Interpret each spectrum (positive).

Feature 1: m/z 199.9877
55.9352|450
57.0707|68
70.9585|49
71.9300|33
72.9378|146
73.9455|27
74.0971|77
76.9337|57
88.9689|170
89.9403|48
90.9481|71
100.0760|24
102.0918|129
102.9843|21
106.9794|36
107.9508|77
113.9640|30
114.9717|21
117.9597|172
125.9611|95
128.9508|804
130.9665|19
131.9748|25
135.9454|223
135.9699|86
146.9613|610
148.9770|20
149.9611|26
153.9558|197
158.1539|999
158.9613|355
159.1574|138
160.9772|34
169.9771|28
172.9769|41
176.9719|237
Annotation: Reads as inorganic or metal-containing ion. Elutes at 459 s.

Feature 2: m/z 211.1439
55.0549|11
55.9351|23
57.0707|11
67.0550|11
69.0705|14 C5H9+
70.0292|7
70.9585|8
72.0813|26 C4H10N+
81.0703|14 C6H9+
82.0657|7
83.0861|11
84.0813|213 C5H10N+
88.9687|22
93.0702|8
95.0858|13 C7H11+
97.0653|8
102.0916|7
110.0604|26 C6H8NO+
111.9845|11
113.9640|12
123.1167|10
125.1200|30
127.0863|21 C6H11N2O+ (loss of C5H8O)
128.9509|288
129.9526|7
130.9663|7
133.1017|10
138.1270|8
146.9613|212
155.1178|56 C8H15N2O+ (loss of C3H4O)
169.9771|31
175.1476|13
181.1333|218 C10H17N2O+ (loss of CH2O)
182.1178|10
183.1492|140 C10H19N2O+ (loss of CO)
211.1441|999 precursor
Annotation: Best ion formula, uncertain: C11H19N2O2+. This spectrum alone may not be enough to confirm it. Elutes at 457 s.

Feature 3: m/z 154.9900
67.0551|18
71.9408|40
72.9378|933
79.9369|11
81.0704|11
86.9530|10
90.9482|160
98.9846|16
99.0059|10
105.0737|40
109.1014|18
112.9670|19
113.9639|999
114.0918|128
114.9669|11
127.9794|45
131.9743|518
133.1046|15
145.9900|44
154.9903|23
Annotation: Reads as inorganic or metal-containing ion. Elutes at 450 s.

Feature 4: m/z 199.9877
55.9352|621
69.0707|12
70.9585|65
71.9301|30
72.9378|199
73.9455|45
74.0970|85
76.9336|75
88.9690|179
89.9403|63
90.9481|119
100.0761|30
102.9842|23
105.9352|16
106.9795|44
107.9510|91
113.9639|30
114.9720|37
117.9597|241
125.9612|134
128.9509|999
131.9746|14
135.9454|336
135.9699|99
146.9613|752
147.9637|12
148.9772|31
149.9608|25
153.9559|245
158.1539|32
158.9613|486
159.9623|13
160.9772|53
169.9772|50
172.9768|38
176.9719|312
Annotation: Reads as inorganic or metal-containing ion. Elutes at 433 s.

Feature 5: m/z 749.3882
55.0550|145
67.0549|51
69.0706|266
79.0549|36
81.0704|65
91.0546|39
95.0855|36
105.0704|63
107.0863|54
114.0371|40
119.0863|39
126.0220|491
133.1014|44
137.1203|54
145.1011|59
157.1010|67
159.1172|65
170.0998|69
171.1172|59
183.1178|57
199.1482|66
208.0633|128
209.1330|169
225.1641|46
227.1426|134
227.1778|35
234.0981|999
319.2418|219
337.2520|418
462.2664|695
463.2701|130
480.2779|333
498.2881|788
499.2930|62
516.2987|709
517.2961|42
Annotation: By mass alone: 171.1172 C13H15+, 159.1172 C12H15+, 157.1010 C12H13+, 145.1011 C11H13+, 107.0863 C8H11+, 105.0704 C8H9+, 81.0704 C6H9+, 69.0706 C5H9+, 67.0549 C5H7+. Elutes at 456 s.

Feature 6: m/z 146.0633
53.0393|57 C4H5+ (loss of C2H7NOS)
54.0345|39
55.0185|13
55.0551|999 C4H7+ (loss of C2H5NOS)
56.0503|42 C3H6N+ (loss of C3H6OS)
56.0583|41
58.9958|67 C2H3S+ (loss of C4H9NO)
61.0115|728 C2H5S+ (loss of C4H7NO)
62.9297|77
64.9281|74
65.0063|353 CH5OS+ (loss of C5H7N)
67.0549|56 C5H7+ (loss of CH5NOS)
70.0658|147 C4H8N+ (loss of C2H4OS)
71.0499|13
72.0450|23
75.0269|154 C3H7S+ (loss of C3H5NO)
81.0341|193 C5H5O+ (loss of CH7NS)
82.0657|616 C5H8N+ (loss of CH4OS)
83.0689|16
86.9903|13
87.0268|586 C4H7S+ (loss of C2H5NO)
91.0544|20
98.0604|432 C5H8NO+ (loss of CH4S)
99.0444|54
100.0761|39
101.0424|573 C5H9S+ (loss of CH3NO)
102.0456|14
103.0173|14
105.9542|13
118.0654|58
119.0862|17
121.9663|230
122.0195|85
123.9645|243
129.0369|182 C6H9OS+ (loss of NH3)
146.0633|623 precursor
Annotation: [M+H]+ of C6H11NOS; best candidate, uncertain: 5-methylsulfinylpentyl nitrile, C[S+]([O-])CCCCC#N. Elutes at 439 s.
Ranked candidates for C6H11NOS [M+H]+: 5-methylsulfinylpentyl nitrile, C[S+]([O-])CCCCC#N 54%; other 46%

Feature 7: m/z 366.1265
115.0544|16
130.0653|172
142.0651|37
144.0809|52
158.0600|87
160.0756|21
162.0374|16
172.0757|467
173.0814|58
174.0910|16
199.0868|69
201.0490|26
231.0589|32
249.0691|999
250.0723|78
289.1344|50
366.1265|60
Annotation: Formula candidates: C20H20N3O2S+, score 0.82. The first would be C20H19N3O2S as [M+H]+. If C20H20N3O2S+: main product ions: 289.1344 C19H17N2O+, 249.0691 C12H13N2O2S+, 199.0868 C12H11N2O+, 172.0757 C11H10NO+, 158.0600 C10H8NO+, 144.0809 C10H10N+, 130.0653 C9H8N+. Elutes at 433 s.

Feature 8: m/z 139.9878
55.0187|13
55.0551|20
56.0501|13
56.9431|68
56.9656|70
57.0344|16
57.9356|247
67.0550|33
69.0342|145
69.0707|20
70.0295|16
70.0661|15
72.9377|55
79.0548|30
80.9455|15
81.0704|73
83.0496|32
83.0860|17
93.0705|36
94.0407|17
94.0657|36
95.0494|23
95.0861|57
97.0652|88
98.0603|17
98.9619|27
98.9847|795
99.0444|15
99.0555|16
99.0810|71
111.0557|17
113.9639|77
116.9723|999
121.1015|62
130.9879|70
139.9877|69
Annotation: Unknown. Elutes at 435 s.

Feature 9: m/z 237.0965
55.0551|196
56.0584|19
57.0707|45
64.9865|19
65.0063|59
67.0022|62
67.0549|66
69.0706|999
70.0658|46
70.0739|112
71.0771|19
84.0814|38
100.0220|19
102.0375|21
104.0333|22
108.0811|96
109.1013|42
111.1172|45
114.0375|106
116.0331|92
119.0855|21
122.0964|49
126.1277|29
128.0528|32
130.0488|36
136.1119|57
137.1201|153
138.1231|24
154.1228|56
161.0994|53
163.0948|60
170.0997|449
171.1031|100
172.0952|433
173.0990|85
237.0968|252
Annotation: By mass alone: 69.0706 C5H9+, 67.0549 C5H7+. Elutes at 456 s.

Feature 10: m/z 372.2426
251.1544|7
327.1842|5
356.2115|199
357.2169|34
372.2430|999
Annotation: [M]+ of C25H30N3, probably Gentian violet cation, CN(C)c1ccc(C(=C2C=CC(=[N+](C)C)C=C2)c2ccc(N(C)C)cc2)cc1. Elutes at 455 s.

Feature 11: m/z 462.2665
55.0549|41 C4H7+
95.0859|50 C7H11+
108.0118|43 C2H6NO2S+
119.0860|37 C9H11+
126.0221|481 C2H8NO3S+
140.1783|30
145.1006|41 C11H13+
208.0632|345
209.1328|40 C16H17+
213.1640|55 C16H21+
227.1438|38 C16H19O+
259.1497|28
319.2420|40 C24H31+
337.2509|210
462.2672|999 precursor
Annotation: Best ion formula, uncertain: C26H40NO4S+. Elutes at 459 s.

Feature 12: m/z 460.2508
55.0550|28 C4H7+
81.0704|63 C6H9+
91.0547|33 C7H7+
93.0703|39 C7H9+
95.0859|39 C7H11+
105.0702|140 C8H9+
107.0859|44 C8H11+
108.0117|33 C2H6NO2S+
117.0701|28 C9H9+
119.0858|48 C9H11+
126.0220|326 C2H8NO3S+
129.0700|30 C10H9+
131.0854|83 C10H11+
142.0777|30
143.0856|75 C11H11+
145.1007|50 C11H13+
155.0856|42 C12H11+
157.1011|188 C12H13+
159.1168|41 C12H15+
169.1015|34 C13H13+
171.1167|38 C13H15+
183.1168|42 C14H15+
185.1329|33 C14H17+
197.1318|36
199.1483|36 C15H19+
208.0639|52 C7H14NO4S+
209.1335|62 C16H17+
211.1491|44 C16H19+
217.1586|28 C15H21O+
225.1632|32
227.1433|39 C16H19O+
235.1476|31
253.1950|91 C19H25+
317.2259|83
335.2360|235
460.2511|999 precursor
Annotation: Best ion formula, uncertain: C26H38NO4S+. Elutes at 448 s.

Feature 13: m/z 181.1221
55.0549|7
57.0707|7
57.9354|16
59.0499|8
67.0548|6
69.0343|6
69.0704|8 C5H9+
79.0546|28 C6H7+
81.0703|26 C6H9+
93.0704|67 C7H9+ (loss of C4H8O2)
95.0859|70 C7H11+ (loss of C4H6O2)
97.0650|5
105.0703|8 C8H9+ (loss of C3H8O2)
107.0858|134 C8H11+ (loss of C3H6O2)
111.9689|6
116.9721|136
119.0858|16 C9H11+ (loss of C2H6O2)
121.0648|16 C8H9O+ (loss of C3H8O)
121.1014|77 C9H13+ (loss of C2H4O2)
123.0803|15 C8H11O+ (loss of C3H6O)
125.0597|15 C7H9O2+ (loss of C4H8)
135.1169|196 C10H15+ (loss of CH2O2)
136.1199|14
139.0753|28 C8H11O2+ (loss of C3H6)
139.9879|51
145.1010|48 C11H13+ (loss of 2 H2O)
153.1273|7
163.1114|126 C11H15O+ (loss of H2O)
164.1147|6
181.1222|999 precursor
Annotation: [M+H]+ of C11H16O2, probably Dihydroactinidiolide, CC1(C)CCCC2(C)OC(=O)C=C12. Likely class: Benzofurans. Elutes at 448 s.
Ranked candidates for C11H16O2 [M+H]+: Dihydroactinidiolide, CC1(C)CCCC2(C)OC(=O)C=C12 81%; other 19%

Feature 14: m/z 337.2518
59.0500|41 C3H7O+
67.0551|26 C5H7+
81.0702|29 C6H9+
85.0651|25 C5H9O+
87.0445|30
95.0860|30 C7H11+
105.0703|23 C8H9+
117.0910|32
133.1584|25
169.1008|24 C13H13+
171.1162|35
183.1172|104 C14H15+
194.1084|34
209.1326|487 C16H17+
210.1354|34
223.1495|30 C17H19+
225.1641|36 C17H21+
227.1429|207 C16H19O+
312.1108|23
319.2432|251 C24H31+ (loss of H2O)
320.2448|29
337.2519|999 precursor
Annotation: Best ion formula, uncertain: C24H33O+. Elutes at 456 s.

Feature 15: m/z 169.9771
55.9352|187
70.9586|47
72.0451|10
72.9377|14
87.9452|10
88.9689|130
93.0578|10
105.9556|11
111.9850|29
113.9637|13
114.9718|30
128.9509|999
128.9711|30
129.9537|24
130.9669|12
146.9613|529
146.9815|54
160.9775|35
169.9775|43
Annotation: Reads as inorganic or metal-containing ion. Elutes at 437 s.

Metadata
Run type: pooled QC
Data set: MetaboLights MTBLS1550 - GNPS Metabolomics analysis identifies metabolites associated with systemic acquired resistance in Arabidopsis
Repository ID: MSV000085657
